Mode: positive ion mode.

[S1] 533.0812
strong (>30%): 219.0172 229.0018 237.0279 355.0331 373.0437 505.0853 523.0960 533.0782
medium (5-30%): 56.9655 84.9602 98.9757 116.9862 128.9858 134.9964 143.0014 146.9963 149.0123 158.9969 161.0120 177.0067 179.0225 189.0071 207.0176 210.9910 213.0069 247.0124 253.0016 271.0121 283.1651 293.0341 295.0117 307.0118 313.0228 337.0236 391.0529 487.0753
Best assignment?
Losses from the precursor: CO to 505.0853. Elutes at 39 s.

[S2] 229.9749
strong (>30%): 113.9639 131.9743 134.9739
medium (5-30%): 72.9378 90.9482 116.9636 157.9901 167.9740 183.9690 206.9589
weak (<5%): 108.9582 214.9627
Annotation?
Reads as inorganic or metal-containing ion. Elutes at 27 s.

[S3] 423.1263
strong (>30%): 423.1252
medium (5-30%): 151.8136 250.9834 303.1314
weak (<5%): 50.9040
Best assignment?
Ion formula C15H28KO11+; adduct and structure open. This ion alone may not settle the call. Elutes at 32 s.

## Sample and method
Organism: Solanum tuberosum
Mass spectrometer: Orbitrap
Study design: Potato tubers of several cultivars, mock-inoculated or inoculated with the fungus Colletotrichum coccodes, were profiled by untargeted LC-HRMS/MS. The study looks for constitutive and induced resistance-related metabolites linked to quantitative resistance to black dot.
Material: tuber skin (periderm)
Extract: methanol with 1% acetic acid
